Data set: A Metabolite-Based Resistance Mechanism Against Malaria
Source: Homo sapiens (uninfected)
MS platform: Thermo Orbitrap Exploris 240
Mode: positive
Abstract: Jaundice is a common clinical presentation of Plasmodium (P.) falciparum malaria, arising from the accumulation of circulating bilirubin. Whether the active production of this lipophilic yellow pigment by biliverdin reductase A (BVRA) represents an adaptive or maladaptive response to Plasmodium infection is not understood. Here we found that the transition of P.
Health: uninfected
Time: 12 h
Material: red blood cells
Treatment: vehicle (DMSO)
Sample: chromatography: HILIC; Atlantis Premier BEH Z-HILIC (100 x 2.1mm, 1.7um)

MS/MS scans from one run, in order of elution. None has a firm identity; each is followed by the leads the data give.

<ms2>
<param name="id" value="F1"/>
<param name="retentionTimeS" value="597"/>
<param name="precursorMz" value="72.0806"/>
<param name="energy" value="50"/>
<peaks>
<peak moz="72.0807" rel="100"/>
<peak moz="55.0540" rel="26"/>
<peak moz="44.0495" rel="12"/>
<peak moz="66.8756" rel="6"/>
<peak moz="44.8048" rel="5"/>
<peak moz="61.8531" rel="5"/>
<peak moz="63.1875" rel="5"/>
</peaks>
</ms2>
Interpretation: C4H10N+; most likely C4H9N as [M+H]+. No structure assigned.
Possible structures (probability): Pyrrolidine, C1CCNC1 as [M+H]+ (22%); 1-aminobutan-2-ol, CCC(O)CN as [M+H-H2O]+ (3%); other (75%)
Peak assignments: m/z 44.0495 C2H6N+ (C2H4 lost); m/z 55.0540 C4H7+ (NH3 lost); m/z 72.0807 C4H10N+ precursor

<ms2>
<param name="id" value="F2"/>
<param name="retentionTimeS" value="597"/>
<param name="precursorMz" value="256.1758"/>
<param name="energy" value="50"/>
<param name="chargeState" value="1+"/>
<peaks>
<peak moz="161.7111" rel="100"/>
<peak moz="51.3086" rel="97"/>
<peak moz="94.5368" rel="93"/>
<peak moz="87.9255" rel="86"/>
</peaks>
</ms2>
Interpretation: Best ion formula, uncertain: C10H26NO6+. This ion alone may not settle the call. Some main peaks are unassigned, so the spectrum may be mixed.

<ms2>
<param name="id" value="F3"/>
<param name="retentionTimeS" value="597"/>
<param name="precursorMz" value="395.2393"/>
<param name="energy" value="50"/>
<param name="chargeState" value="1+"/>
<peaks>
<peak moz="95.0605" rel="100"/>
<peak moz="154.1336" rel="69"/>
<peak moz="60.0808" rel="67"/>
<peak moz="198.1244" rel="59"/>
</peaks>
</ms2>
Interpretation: [2M+H]+ of C9H15N3O2; best candidate, uncertain: Hercynine, C[N+](C)(C)C(Cc1cnc[nH]1)C(=O)[O-]. Class: Carboxylic acids and derivatives. This ion alone may not settle the call.
Peak assignments: m/z 60.0808 C3H10N+; m/z 95.0605 C5H7N2+; m/z 154.1336 C8H16N3+

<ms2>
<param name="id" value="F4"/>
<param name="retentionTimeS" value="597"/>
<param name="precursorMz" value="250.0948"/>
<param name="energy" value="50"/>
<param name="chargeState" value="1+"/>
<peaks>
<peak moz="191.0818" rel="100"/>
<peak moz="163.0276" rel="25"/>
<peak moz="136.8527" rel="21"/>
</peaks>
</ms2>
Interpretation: The ion is C10H17KN3O2+. This ion alone may not settle the call.
Peak assignments: m/z 163.0276 C6H8KN2O+ (C4H9NO lost)

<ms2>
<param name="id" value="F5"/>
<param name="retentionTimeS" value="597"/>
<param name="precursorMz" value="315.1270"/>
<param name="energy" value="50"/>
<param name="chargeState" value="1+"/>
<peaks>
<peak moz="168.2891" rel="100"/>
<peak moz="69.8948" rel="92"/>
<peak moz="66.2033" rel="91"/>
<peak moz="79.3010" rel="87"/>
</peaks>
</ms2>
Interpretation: The ion is C10H20N4NaO6+. This ion alone may not settle the call. Some main peaks are unassigned, so the spectrum may be mixed.

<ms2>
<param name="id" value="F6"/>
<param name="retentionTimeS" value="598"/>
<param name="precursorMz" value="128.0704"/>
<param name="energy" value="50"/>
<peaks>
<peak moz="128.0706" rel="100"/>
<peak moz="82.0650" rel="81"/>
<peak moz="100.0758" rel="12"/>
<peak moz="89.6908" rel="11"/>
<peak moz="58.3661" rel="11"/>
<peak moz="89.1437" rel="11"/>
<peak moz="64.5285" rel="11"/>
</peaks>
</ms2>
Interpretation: The ion is C6H10NO2+. A better scan would help confirm this.
Possible structures (probability): O=C(O)C1=NCCCC1 as [M+H]+ (28%); Isoguvacine, O=C(O)C1=CCNCC1 as [M+H]+ (6%); O=C(O)C1CCC(O)CN1 as [M+H-H2O]+ (4%); 4-Methylene-proline, C=C1CNC(C(=O)O)C1 as [M+H]+ (4%); other (58%)
Peak assignments: m/z 82.0650 C5H8N+ (CH2O2 lost); m/z 100.0758 C5H10NO+ (CO lost); m/z 128.0706 C6H10NO2+ precursor

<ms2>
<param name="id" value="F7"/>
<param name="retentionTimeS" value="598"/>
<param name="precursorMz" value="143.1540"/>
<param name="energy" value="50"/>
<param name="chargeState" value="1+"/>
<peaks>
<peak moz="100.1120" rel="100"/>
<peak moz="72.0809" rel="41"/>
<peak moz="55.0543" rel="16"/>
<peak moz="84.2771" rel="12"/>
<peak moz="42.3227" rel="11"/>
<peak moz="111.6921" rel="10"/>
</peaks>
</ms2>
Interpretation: The ion is C8H19N2+.
Peak assignments: m/z 55.0543 C4H7+ (C4H12N2 lost); m/z 72.0809 C4H10N+ (C4H9N lost); m/z 100.1120 C6H14N+ (C2H5N lost)

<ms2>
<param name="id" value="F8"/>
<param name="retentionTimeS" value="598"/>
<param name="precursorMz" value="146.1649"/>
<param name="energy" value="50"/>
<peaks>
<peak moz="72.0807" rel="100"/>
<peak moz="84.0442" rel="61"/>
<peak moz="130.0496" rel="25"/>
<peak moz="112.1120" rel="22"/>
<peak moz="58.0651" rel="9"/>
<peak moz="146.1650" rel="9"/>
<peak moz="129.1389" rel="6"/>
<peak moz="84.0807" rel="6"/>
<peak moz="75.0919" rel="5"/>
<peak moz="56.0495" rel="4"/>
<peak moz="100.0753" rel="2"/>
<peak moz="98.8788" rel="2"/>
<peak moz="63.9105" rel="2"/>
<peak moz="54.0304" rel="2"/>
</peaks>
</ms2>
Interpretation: spermidine, NCCCCNCCCN; C7H19N3, [M+H]+. No standard was run. Some main peaks are unassigned, so the spectrum may be mixed.
